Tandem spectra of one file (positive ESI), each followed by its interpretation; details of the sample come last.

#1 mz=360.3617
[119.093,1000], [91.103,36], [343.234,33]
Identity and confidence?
The ion is C25H46N+. A better scan would help confirm this. Elutes at 525 s.

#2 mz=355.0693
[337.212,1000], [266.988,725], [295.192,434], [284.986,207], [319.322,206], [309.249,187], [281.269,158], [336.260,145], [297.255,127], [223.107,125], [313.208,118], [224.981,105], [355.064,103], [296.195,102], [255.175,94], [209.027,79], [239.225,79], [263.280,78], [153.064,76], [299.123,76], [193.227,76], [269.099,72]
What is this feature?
Likely siloxane background ion. A better scan would help confirm this. Elutes at 539 s.

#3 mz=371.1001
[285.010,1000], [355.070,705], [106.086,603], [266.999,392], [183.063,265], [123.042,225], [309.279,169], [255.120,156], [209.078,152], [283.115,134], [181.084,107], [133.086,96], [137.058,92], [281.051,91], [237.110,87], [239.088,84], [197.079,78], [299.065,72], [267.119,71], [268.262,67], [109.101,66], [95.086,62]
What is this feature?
Likely siloxane background ion. A better scan would help confirm this. Elutes at 539 s.

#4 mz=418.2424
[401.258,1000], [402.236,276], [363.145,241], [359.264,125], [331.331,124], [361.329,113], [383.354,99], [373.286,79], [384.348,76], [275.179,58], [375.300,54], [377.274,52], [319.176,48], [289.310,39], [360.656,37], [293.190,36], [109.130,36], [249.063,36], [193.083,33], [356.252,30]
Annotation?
Ion formula probably C20H36NO8+. A better scan would help confirm this. Much of the strong signal is not assigned to this ion. Elutes at 541 s.

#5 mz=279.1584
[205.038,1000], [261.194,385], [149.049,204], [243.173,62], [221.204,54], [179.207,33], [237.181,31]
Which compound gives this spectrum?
The ion is C16H23O4+. A better scan would help confirm this. Much of the strong signal is not assigned to this ion. Elutes at 542 s.

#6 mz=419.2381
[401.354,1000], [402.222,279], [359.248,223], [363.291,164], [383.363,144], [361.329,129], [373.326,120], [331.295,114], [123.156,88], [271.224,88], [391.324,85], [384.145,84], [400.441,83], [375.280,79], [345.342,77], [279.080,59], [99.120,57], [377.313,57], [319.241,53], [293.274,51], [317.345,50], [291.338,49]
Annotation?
Ion formula probably C22H36NaO6+. A better scan would help confirm this. Much of the strong signal is not assigned to this ion. Elutes at 550 s.

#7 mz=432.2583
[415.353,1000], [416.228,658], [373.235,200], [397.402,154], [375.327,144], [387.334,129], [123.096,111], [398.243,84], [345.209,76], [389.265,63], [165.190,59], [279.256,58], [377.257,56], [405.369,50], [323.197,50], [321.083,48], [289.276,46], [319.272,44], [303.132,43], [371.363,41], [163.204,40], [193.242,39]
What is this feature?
Ion formula probably C21H38NO8+. A better scan would help confirm this. Much of the strong signal is not assigned to this ion. Elutes at 551 s.

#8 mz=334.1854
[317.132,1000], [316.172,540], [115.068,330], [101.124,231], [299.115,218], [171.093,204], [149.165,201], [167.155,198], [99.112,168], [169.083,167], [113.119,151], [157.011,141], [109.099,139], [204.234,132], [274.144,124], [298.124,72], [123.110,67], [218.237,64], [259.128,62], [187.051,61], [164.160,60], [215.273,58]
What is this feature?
The ion is C15H28NO7+. A better scan would help confirm this. Much of the strong signal is not assigned to this ion. Elutes at 560 s.

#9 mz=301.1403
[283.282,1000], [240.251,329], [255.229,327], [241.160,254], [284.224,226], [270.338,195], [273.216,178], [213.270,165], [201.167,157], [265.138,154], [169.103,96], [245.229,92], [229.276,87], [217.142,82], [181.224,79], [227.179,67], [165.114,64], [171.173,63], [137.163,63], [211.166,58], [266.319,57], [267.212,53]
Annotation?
Ion formula probably C16H22NaO4+. Much of the strong signal is not assigned to this ion. Elutes at 560 s.

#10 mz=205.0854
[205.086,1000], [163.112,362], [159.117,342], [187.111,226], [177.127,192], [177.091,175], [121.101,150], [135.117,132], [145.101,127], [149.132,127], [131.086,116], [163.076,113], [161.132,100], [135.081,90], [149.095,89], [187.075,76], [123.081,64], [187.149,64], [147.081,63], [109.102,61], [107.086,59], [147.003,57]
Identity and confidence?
Ion formula probably C12H13O3+. A better scan would help confirm this. Elutes at 562 s.

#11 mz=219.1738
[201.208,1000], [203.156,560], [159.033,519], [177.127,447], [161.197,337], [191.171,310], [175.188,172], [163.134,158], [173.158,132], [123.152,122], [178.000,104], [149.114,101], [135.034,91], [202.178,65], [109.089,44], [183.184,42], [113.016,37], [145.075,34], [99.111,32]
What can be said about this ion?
Ion formula probably C15H23O+. A better scan would help confirm this. Much of the strong signal is not assigned to this ion. Elutes at 564 s.

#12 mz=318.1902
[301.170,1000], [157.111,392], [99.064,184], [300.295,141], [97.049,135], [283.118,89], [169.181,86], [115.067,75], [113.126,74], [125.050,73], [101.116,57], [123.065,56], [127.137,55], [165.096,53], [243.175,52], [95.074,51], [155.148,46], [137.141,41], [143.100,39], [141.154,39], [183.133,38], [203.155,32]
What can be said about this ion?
The ion is C15H28NO6+. A better scan would help confirm this. Much of the strong signal is not assigned to this ion. Elutes at 565 s.

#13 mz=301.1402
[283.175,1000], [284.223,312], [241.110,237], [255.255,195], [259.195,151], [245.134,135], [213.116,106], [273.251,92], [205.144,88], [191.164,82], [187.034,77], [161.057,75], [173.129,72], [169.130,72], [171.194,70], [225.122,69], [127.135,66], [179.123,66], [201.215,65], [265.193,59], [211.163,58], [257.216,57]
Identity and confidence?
Ion formula probably C16H22NaO4+. Much of the strong signal is not assigned to this ion. Elutes at 583 s.

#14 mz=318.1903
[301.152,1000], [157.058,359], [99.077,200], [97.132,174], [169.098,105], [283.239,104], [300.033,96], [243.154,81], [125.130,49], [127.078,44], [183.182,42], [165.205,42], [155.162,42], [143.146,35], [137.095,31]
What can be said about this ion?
The ion is C15H28NO6+. A better scan would help confirm this. Elutes at 587 s.

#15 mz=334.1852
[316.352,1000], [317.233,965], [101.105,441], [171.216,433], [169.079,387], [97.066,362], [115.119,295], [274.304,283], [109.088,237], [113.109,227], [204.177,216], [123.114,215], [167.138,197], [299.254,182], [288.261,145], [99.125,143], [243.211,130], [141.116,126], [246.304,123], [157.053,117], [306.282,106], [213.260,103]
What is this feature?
The ion is C15H28NO7+. A better scan would help confirm this. Much of the strong signal is not assigned to this ion. Elutes at 593 s.

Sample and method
Organism: Homo sapiens
MS platform: LTQ Orbitrap Velos
Study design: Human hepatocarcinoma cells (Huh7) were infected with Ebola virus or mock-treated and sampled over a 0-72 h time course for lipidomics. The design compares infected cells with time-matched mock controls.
Run details: treatment: Ebola virus infection; time: 0 h; extract: chloroform/methanol lipid phase (MPLEx); material: hepatocarcinoma cell line cells; method: lipidomics LC-MS/MS positive mode, LTQ Orbitrap Velos
Title: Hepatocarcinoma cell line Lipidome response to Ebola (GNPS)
Keywords: omics, lipidomics, Ebola
Repository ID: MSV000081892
